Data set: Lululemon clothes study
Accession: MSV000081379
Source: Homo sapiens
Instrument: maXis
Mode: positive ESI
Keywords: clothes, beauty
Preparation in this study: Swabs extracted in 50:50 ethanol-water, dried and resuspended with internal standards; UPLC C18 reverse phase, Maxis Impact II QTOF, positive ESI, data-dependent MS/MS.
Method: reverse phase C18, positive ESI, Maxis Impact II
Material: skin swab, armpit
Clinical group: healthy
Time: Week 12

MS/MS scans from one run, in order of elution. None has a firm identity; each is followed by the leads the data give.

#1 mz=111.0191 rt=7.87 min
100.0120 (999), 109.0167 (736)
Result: Tentative composition C2H8O3P+. A better scan would help confirm this.

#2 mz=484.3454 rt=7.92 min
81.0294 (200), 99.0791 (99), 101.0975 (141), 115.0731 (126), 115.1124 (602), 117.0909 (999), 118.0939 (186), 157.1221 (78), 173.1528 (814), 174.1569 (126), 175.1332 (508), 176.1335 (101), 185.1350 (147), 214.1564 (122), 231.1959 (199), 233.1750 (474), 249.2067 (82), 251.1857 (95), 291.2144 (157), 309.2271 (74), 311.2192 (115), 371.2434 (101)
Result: Main product ions: 233.1750 C12H25O4+, 231.1959 C13H27O3+, 175.1332 C9H19O3+, 173.1528 C10H21O2+, 117.0909 C6H13O2+, 115.1124 C7H15O+. Likely formula C23H46O9 ([M+NH4]+, ion C23H50NO9+). (p = 0.78)

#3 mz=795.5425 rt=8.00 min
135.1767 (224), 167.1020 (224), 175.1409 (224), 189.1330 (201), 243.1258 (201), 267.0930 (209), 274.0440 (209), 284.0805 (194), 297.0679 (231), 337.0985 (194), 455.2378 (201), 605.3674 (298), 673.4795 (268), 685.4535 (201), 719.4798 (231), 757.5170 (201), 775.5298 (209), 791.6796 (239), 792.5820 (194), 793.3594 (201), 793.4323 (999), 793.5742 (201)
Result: Tentative composition C39H80NaO14+. A better scan would help confirm this. Some main peaks are unassigned, so the spectrum may be mixed.

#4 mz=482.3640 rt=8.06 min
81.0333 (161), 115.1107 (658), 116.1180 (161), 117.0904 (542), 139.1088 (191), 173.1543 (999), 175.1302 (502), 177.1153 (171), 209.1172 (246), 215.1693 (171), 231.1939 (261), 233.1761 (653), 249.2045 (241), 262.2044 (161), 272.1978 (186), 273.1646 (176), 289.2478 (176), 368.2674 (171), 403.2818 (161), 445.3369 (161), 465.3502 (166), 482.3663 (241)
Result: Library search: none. No formula scored well. Low-mass fragments fit 116.1180 C5H14N3+.

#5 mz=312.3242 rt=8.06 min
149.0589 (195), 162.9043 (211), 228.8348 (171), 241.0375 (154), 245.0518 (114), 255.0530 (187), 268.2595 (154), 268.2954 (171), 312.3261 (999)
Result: Tentative composition C20H42NO+. A better scan would help confirm this.

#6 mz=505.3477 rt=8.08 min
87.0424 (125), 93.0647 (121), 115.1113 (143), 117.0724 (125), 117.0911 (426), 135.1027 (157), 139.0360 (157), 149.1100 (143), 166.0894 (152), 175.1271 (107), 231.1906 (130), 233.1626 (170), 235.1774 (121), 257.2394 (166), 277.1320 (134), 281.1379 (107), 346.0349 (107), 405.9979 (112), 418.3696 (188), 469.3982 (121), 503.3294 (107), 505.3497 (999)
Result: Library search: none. No formula scored well. Low-mass fragments fit 87.0424 C4H7O2+.

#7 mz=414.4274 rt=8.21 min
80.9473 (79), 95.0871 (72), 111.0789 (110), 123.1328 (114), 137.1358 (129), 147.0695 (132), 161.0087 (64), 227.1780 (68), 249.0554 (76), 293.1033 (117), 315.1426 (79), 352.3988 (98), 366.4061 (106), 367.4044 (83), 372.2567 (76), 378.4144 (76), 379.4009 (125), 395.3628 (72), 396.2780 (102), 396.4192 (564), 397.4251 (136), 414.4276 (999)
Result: Tentative composition C26H56NO2+. A better scan would help confirm this.

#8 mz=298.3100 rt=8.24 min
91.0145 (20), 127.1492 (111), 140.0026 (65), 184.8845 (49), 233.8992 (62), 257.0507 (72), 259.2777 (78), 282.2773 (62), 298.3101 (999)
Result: Fragment formulas: 282.2773 C18H36NO+, 127.1492 C9H19+. Likely formula C19H39NO ([M+H]+, ion C19H40NO+).

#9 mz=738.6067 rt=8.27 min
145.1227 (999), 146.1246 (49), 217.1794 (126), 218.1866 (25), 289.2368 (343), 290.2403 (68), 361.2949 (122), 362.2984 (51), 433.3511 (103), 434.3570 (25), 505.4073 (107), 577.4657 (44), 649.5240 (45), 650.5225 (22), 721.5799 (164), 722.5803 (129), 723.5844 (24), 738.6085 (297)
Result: Fragment formulas: 721.5799 C40H81O10+, 289.2368 C16H33O4+, 145.1227 C8H17O2+. Tentative composition C40H84NO10+. (p = 0.53).
Candidates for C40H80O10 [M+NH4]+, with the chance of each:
- 1,6,11,16,21,26,31,36,41,46-decaoxacyclopentacontane, C1CCOCCCCOCCCCOCCCCOCCCCOCCCCOCCCCOCCCCOCCCCOCCCCOC1 0.48
- none of these 0.52

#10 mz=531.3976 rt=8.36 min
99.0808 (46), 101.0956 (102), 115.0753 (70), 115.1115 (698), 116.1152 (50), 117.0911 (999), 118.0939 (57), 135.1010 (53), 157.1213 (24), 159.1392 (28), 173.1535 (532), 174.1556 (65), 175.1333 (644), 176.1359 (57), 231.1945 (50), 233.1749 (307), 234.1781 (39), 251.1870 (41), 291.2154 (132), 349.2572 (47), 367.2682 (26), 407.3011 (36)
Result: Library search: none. Tentative formulas, best first: C28H55N2O7+, score 0.09. Low-mass fragments fit 135.1010 C6H15O3+.

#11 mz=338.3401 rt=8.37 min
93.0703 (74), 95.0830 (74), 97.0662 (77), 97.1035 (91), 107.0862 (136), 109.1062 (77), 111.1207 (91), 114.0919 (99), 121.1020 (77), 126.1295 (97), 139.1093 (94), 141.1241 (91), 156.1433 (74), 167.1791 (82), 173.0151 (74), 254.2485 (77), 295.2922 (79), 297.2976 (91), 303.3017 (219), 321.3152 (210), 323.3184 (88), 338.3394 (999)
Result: A weak lead: FA 22:1 amide, C22H43NO, [M+H]+. (p = 0.58)

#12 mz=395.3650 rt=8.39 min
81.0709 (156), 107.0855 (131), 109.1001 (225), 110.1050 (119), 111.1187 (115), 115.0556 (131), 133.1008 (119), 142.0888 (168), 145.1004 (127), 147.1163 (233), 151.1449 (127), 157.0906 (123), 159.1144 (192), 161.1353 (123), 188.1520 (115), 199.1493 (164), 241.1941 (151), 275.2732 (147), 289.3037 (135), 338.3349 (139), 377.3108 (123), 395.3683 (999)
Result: Tentative composition C29H47+. A better scan would help confirm this.

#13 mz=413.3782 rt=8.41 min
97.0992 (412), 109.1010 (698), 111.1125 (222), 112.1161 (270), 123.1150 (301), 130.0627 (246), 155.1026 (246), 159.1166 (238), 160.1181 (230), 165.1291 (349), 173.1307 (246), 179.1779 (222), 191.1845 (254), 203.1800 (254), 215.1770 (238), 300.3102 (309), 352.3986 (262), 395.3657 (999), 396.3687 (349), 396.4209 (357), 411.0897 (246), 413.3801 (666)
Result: Composition C29H49O+; not identified further. Some main peaks are unassigned, so the spectrum may be mixed.

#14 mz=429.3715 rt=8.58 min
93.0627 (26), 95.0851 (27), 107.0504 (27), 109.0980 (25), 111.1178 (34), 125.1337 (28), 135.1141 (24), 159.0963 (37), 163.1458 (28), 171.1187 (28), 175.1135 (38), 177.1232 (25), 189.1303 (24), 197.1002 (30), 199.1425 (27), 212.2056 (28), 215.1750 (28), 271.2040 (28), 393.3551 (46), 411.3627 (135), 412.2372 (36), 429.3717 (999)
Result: Tentative composition C29H49O2+.

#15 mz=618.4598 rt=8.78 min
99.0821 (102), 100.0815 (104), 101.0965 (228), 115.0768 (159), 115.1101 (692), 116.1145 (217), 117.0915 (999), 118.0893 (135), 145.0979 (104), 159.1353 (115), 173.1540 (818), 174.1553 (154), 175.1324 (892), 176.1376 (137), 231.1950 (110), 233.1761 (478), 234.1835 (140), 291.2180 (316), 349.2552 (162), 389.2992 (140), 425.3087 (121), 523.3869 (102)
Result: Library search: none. No formula scored well. Low-mass fragments fit 99.0821 C6H11O+.
